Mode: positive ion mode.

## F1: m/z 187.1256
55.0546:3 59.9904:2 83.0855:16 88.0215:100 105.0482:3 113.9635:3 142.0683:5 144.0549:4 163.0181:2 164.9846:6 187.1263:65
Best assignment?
[M+H]+ of C9H18N2S, probably 3-cyclohexyl-1,1-dimethylthiourea, CN(C)C(=S)NC1CCCCC1. (p = 0.75). Retention time: 5.2 min.
Peaks:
  m/z 83.0855 C6H11+ (loss of C3H8N2S)
  m/z 88.0215 C3H6NS+ (loss of C6H13N)
  m/z 142.0683 C7H12NS+ (loss of C2H7N)
  m/z 187.1263 precursor
Ranked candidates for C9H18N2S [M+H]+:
  75% 3-cyclohexyl-1,1-dimethylthiourea, CN(C)C(=S)NC1CCCCC1
  25% none of these

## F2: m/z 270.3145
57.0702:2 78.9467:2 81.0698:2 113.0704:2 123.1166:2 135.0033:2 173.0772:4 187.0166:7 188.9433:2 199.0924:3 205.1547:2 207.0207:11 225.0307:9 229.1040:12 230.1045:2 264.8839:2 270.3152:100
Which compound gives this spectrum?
Ion formula probably C18H40N+. Retention time: 7.0 min.

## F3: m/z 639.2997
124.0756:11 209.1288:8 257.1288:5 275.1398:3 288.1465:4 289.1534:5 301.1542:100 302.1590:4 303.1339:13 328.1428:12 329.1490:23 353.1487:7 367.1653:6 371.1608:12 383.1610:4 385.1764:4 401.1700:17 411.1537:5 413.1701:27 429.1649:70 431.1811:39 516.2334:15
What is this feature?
Ion formula probably C33H43N4O9+. Another ion of the same compound would help confirm this. (p = 0.66). Retention time: 5.4 min.
Peaks:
  m/z 124.0756 C7H10NO+
  m/z 209.1288 C11H17N2O2+
  m/z 257.1288 C15H17N2O2+
  m/z 301.1542 C17H21N2O3+
  m/z 303.1339 C16H19N2O4+
  m/z 329.1490 C18H21N2O4+
  m/z 353.1487 C20H21N2O4+
  m/z 367.1653 C21H23N2O4+
  m/z 371.1608 C20H23N2O5+
  m/z 383.1610 C21H23N2O5+
  m/z 385.1764 C21H25N2O5+
  m/z 401.1700 C21H25N2O6+
  m/z 411.1537 C22H23N2O6+
  m/z 413.1701 C22H25N2O6+
  m/z 429.1649 C22H25N2O7+
  m/z 431.1811 C22H27N2O7+
  m/z 516.2334 C26H34N3O8+ (loss of C7H9NO)

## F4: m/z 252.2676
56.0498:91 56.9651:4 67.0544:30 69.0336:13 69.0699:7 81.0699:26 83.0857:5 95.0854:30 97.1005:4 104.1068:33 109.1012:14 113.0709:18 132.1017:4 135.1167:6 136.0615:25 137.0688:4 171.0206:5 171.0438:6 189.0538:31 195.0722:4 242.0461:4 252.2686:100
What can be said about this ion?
Low-mass fragments fit 109.1012 C8H13+, 95.0854 C7H11+, 83.0857 C6H11+, 81.0699 C6H9+, 69.0699 C5H9+, 67.0544 C5H7+, 56.0498 C3H6N+. No formula scored well. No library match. Retention time: 6.1 min.

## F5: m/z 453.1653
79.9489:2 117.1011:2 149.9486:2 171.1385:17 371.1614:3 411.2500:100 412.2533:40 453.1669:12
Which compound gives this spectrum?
Ion formula probably C24H30KO6+. Another ion of the same compound would help confirm this. Some main peaks are unassigned, so the spectrum may be mixed. Retention time: 6.0 min.

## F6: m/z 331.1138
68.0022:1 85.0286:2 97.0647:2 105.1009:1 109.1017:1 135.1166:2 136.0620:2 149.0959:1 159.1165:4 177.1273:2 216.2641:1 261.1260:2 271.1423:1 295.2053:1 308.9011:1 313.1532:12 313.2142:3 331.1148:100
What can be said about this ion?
Ion formula C16H20NaO6+; adduct and structure open. Another ion of the same compound would help confirm this. Retention time: 5.2 min.

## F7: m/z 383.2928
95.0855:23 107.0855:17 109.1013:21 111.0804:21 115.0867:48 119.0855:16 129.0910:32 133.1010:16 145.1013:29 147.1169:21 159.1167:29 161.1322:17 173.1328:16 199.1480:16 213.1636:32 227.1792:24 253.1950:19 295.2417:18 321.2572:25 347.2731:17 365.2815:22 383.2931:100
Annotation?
Mass differences fit 2 H2O to 347.2731. Low-mass fragments fit 173.1328 C13H17+, 161.1322 C12H17+, 159.1167 C12H15+, 147.1169 C11H15+, 145.1013 C11H13+, 133.1010 C10H13+, 129.0910 C7H13O2+, 119.0855 C9H11+, 115.0867 C5H11N2O+, 111.0804 C7H11O+, 109.1013 C8H13+, 107.0855 C8H11+, 95.0855 C7H11+. No formula scored well. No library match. Retention time: 5.9 min.

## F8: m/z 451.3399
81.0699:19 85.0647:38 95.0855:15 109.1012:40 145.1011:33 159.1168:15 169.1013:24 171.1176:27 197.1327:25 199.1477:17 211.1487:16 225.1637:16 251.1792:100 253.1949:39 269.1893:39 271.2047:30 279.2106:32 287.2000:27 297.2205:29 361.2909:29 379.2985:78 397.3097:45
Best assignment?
C27H47O5+; most likely C27H46O5 as [M+H]+. No structure assigned. (p = 0.84). Retention time: 5.2 min.
Peaks:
  m/z 81.0699 C6H9+
  m/z 85.0647 C5H9O+
  m/z 95.0855 C7H11+
  m/z 109.1012 C8H13+
  m/z 145.1011 C11H13+
  m/z 159.1168 C12H15+
  m/z 169.1013 C13H13+
  m/z 171.1176 C13H15+
  m/z 197.1327 C15H17+
  m/z 199.1477 C15H19+
  m/z 211.1487 C16H19+
  m/z 225.1637 C17H21+
  m/z 379.2985 C27H39O+ (loss of H8O4)
  m/z 397.3097 C27H41O2+ (loss of 3 H2O)

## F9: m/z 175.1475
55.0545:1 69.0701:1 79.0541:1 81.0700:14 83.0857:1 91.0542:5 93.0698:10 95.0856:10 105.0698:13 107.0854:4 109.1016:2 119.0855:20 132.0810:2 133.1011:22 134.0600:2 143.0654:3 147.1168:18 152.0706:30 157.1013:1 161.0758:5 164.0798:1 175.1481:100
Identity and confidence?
Ion formula C13H19+; adduct and structure open. (p = 1.00). Retention time: 6.7 min.
Peaks:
  m/z 81.0700 C6H9+ (loss of C7H10)
  m/z 91.0542 C7H7+ (loss of C6H12)
  m/z 93.0698 C7H9+ (loss of C6H10)
  m/z 95.0856 C7H11+ (loss of C6H8)
  m/z 105.0698 C8H9+ (loss of C5H10)
  m/z 107.0854 C8H11+ (loss of C5H8)
  m/z 109.1016 C8H13+ (loss of C5H6)
  m/z 119.0855 C9H11+ (loss of C4H8)
  m/z 133.1011 C10H13+ (loss of C3H6)
  m/z 147.1168 C11H15+ (loss of C2H4)
  m/z 175.1481 precursor
Ranked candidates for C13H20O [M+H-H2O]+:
  12% 2,5,5-trimethyl-1,3,6,7-tetrahydronaphthalen-2-ol, CC1(O)CC=C2C(=CCCC2(C)C)C1
  3% CC1=CC2=CC(O)CC(C)(C)C2CC1 (in silico)
  85% none of these

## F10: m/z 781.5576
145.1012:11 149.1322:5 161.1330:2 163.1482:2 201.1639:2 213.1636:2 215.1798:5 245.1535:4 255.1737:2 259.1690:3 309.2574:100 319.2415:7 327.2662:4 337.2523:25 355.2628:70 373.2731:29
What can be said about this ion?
Likely 12-Ketolithocholic acid, CC(CCC(=O)O)C1CCC2C3CCC4CC(O)CCC4(C)C3CC(=O)C12C or a close isomer (C24H38O4, [2M+H]+). Class: Steroids and steroid derivatives. Another ion of the same compound would help confirm this. (p = 0.71). Retention time: 6.2 min.
Peaks:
  m/z 145.1012 C11H13+
  m/z 149.1322 C11H17+
  m/z 215.1798 C16H23+
  m/z 245.1535 C16H21O2+
  m/z 309.2574 C23H33+
  m/z 319.2415 C24H31+
  m/z 337.2523 C24H33O+
  m/z 355.2628 C24H35O2+
  m/z 373.2731 C24H37O3+

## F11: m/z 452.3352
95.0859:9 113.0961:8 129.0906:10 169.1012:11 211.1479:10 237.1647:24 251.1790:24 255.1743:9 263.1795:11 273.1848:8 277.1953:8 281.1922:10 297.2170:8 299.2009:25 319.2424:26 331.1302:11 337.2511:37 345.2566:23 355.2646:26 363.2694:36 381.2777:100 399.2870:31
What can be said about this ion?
C26H46NO5+; most likely C26H42O5 as [M+NH4]+. No structure assigned. Retention time: 5.5 min.

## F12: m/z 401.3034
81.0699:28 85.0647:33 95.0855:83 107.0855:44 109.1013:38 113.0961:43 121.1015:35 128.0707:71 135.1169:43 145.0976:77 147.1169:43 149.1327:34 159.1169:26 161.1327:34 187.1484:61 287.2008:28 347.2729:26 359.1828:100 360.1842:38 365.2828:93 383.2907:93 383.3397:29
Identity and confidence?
Ion formula C26H41O3+; adduct and structure open. Class: Steroids and steroid derivatives. (p = 0.99). Retention time: 6.1 min.
Peaks:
  m/z 81.0699 C6H9+
  m/z 85.0647 C5H9O+
  m/z 95.0855 C7H11+
  m/z 107.0855 C8H11+
  m/z 109.1013 C8H13+
  m/z 113.0961 C7H13O+
  m/z 121.1015 C9H13+
  m/z 135.1169 C10H15+
  m/z 147.1169 C11H15+
  m/z 149.1327 C11H17+
  m/z 159.1169 C12H15+
  m/z 161.1327 C12H17+
  m/z 187.1484 C14H19+
  m/z 287.2008 C19H27O2+ (loss of C7H14O)
  m/z 347.2729 C26H35+ (loss of 3 H2O)
  m/z 365.2828 C26H37O+ (loss of 2 H2O)
Ranked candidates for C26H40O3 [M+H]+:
  27% Inecalcitol, CC(CC#CC(C)(C)O)C1CCC2C(=CC=C3CC(O)CC(O)C3)CCCC21C
  4% CC(=O)C12CCCCC1CC1C3CC(C)C4(O)CC(=O)CCC4(C)C3CCC12C
  69% none of these

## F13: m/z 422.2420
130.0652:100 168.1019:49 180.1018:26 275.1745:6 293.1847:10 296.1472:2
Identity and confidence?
C25H32N3O3+; most likely C25H31N3O3 as [M+H]+. No structure assigned. (p = 0.89). Retention time: 5.4 min.
Peaks:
  m/z 130.0652 C9H8N+
  m/z 168.1019 C9H14NO2+
  m/z 180.1018 C10H14NO2+
  m/z 275.1745 C16H23N2O2+ (loss of C9H9NO)

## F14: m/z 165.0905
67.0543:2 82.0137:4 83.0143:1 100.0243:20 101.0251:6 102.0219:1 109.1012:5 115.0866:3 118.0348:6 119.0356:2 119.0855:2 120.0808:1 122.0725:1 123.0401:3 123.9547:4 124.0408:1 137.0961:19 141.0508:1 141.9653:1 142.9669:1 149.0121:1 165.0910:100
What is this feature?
Ion formula probably C10H13O2+. Retention time: 5.3 min.

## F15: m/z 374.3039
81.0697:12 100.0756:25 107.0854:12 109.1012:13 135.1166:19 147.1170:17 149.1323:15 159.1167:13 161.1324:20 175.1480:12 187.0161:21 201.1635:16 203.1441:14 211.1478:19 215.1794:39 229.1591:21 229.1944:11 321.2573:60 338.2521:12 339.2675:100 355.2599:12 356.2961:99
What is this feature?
Ion formula probably C24H40NO2+. (p = 0.70). Retention time: 6.0 min.
Peaks:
  m/z 81.0697 C6H9+
  m/z 100.0756 C5H10NO+
  m/z 107.0854 C8H11+
  m/z 109.1012 C8H13+
  m/z 135.1166 C10H15+
  m/z 147.1170 C11H15+
  m/z 149.1323 C11H17+
  m/z 159.1167 C12H15+
  m/z 161.1324 C12H17+
  m/z 175.1480 C13H19+ (loss of C11H21NO2)
  m/z 201.1635 C15H21+ (loss of C9H19NO2)
  m/z 215.1794 C16H23+ (loss of C8H17NO2)
  m/z 229.1591 C16H21O+ (loss of C8H19NO)
  m/z 229.1944 C17H25+ (loss of C7H15NO2)
  m/z 321.2573 C24H33+ (loss of 2 H2O + NH3)
  m/z 339.2675 C24H35O+ (loss of H2O + NH3)
Ranked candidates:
  18% CC(CCC(N)=O)C1CCC2C3CC=C4CC(O)CCC4(C)C3CCC12C as [M+H]+
  5% CC(CCC(N)=O)C1CCC2C3C(O)CC4CC(O)CCC4(C)C3CCC12C as [M+H-H2O]+
  4% CC(CCC(N)=O)C1CCC2C3CC(O)C4CC(O)CCC4(C)C3CCC12C as [M+H-H2O]+ (in silico)
  73% none of these

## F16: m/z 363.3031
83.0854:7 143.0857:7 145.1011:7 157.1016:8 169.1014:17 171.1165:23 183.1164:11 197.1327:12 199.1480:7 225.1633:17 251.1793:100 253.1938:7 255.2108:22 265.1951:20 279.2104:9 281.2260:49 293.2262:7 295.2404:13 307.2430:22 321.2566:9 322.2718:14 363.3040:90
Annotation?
Ion formula probably C27H39+. (p = 0.70). Retention time: 6.4 min.
Peaks:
  m/z 83.0854 C6H11+
  m/z 143.0857 C11H11+
  m/z 145.1011 C11H13+
  m/z 157.1016 C12H13+
  m/z 169.1014 C13H13+ (loss of C14H26)
  m/z 171.1165 C13H15+ (loss of C14H24)
  m/z 183.1164 C14H15+ (loss of C13H24)
  m/z 197.1327 C15H17+ (loss of C12H22)
  m/z 199.1480 C15H19+ (loss of C12H20)
  m/z 225.1633 C17H21+ (loss of C10H18)
  m/z 251.1793 C19H23+ (loss of C8H16)
  m/z 255.2108 C19H27+ (loss of C8H12)
  m/z 265.1951 C20H25+ (loss of C7H14)
  m/z 279.2104 C21H27+ (loss of C6H12)
  m/z 281.2260 C21H29+ (loss of C6H10)
  m/z 293.2262 C22H29+ (loss of C5H10)
  m/z 307.2430 C23H31+ (loss of C4H8)
  m/z 321.2566 C24H33+ (loss of C3H6)
  m/z 363.3040 precursor

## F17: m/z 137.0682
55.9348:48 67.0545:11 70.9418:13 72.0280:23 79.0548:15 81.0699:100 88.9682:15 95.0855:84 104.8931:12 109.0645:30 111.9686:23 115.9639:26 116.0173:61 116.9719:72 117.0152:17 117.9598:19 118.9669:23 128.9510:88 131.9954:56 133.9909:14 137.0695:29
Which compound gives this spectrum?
Low-mass fragments fit 67.0545 C5H7+. No formula scored well. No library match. Retention time: 7.5 min.

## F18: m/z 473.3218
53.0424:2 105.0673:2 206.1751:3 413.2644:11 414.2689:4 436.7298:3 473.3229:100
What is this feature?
Ion formula C27H46NaO5+; adduct and structure open. Another ion of the same compound would help confirm this. Retention time: 5.4 min.

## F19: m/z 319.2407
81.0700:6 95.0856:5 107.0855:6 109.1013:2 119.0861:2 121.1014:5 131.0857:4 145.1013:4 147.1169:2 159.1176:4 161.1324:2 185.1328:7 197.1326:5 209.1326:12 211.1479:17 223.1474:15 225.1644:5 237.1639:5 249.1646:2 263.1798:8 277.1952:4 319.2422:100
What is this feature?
Ion formula probably C24H31+. May be an in-source fragment. (p = 0.77). Retention time: 6.7 min.
Peaks:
  m/z 81.0700 C6H9+
  m/z 95.0856 C7H11+
  m/z 107.0855 C8H11+
  m/z 109.1013 C8H13+
  m/z 119.0861 C9H11+
  m/z 121.1014 C9H13+ (loss of C15H18)
  m/z 131.0857 C10H11+ (loss of C14H20)
  m/z 145.1013 C11H13+ (loss of C13H18)
  m/z 147.1169 C11H15+ (loss of C13H16)
  m/z 159.1176 C12H15+ (loss of C12H16)
  m/z 161.1324 C12H17+ (loss of C12H14)
  m/z 185.1328 C14H17+ (loss of C10H14)
  m/z 197.1326 C15H17+ (loss of C9H14)
  m/z 209.1326 C16H17+ (loss of C8H14)
  m/z 211.1479 C16H19+ (loss of C8H12)
  m/z 223.1474 C17H19+ (loss of C7H12)
  m/z 225.1644 C17H21+ (loss of C7H10)
  m/z 237.1639 C18H21+ (loss of C6H10)
  m/z 249.1646 C19H21+ (loss of C5H10)
  m/z 263.1798 C20H23+ (loss of C4H8)
  m/z 277.1952 C21H25+ (loss of C3H6)
  m/z 319.2422 precursor

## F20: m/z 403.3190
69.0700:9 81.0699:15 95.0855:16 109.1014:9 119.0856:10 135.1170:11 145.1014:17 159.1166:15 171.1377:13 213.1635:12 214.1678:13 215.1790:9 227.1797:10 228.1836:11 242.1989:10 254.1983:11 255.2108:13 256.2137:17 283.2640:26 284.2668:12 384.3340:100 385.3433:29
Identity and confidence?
Ion formula probably C26H43O3+. Some main peaks are unassigned, so the spectrum may be mixed. Retention time: 7.1 min.

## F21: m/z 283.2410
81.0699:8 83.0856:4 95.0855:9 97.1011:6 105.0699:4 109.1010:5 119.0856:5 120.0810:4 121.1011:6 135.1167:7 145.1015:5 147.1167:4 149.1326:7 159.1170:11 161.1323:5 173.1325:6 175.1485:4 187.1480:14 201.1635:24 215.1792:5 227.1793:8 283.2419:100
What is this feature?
Mass differences fit C4H8 to 227.1793, C5H8 to 215.1792. Tentative formulas, best first: C21H31+ (96% of fragment height). Assuming C21H31+: fragments: 227.1793 C17H23+, 215.1792 C16H23+, 201.1635 C15H21+, 187.1480 C14H19+, 175.1485 C13H19+, 173.1325 C13H17+, 161.1323 C12H17+, 159.1170 C12H15+, 149.1326 C11H17+, 147.1167 C11H15+, 145.1015 C11H13+, 135.1167 C10H15+, 121.1011 C9H13+, 119.0856 C9H11+, 109.1010 C8H13+, 105.0699 C8H9+, 97.1011 C7H13+, 95.0855 C7H11+, 83.0856 C6H11+, 81.0699 C6H9+. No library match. Retention time: 5.0 min.

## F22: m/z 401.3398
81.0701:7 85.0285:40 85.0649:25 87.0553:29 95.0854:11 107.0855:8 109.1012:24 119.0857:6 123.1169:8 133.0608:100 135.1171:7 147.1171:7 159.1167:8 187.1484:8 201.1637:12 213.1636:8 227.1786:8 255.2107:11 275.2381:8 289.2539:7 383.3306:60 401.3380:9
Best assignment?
Ion formula probably C27H45O2+. (p = 0.83). Retention time: 6.5 min.
Peaks:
  m/z 81.0701 C6H9+
  m/z 85.0285 C4H5O2+
  m/z 85.0649 C5H9O+
  m/z 95.0854 C7H11+
  m/z 107.0855 C8H11+
  m/z 109.1012 C8H13+
  m/z 119.0857 C9H11+
  m/z 123.1169 C9H15+
  m/z 135.1171 C10H15+
  m/z 147.1171 C11H15+
  m/z 159.1167 C12H15+
  m/z 187.1484 C14H19+
  m/z 201.1637 C15H21+
  m/z 213.1636 C16H21+ (loss of C11H24O2)
  m/z 227.1786 C17H23+ (loss of C10H22O2)
  m/z 255.2107 C19H27+ (loss of C8H18O2)
  m/z 383.3306 C27H43O+ (loss of H2O)
  m/z 401.3380 precursor
Ranked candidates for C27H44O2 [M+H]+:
  6% 27alpha-Hydroxy-8-dehydrocholesterol, CC(CO)CCCC(C)C1CCC2C3=C(CCC21C)C1(C)CCC(O)CC1=CC3
  5% CC(CO)CCCC(C)C1(C)CCC2=C1CCC1C2CC=C2CC(O)CCC21C
  3% cholesta-5,7-dien-3beta,25-diol, CC(CCCC(C)(C)O)C1CCC2C3=CC=C4CC(O)CCC4(C)C3CCC21C
  86% none of these

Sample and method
Organism: Canis lupus
Acquired on: Q Exactive
Preparation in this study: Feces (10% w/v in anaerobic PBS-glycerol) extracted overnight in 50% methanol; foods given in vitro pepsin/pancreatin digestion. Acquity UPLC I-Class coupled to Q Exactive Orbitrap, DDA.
Material: feces
Method: LC-MS/MS, Q Exactive, DDA
Extract: 50% methanol
Study: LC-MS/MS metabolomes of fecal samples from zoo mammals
Keywords: Feces
Accession: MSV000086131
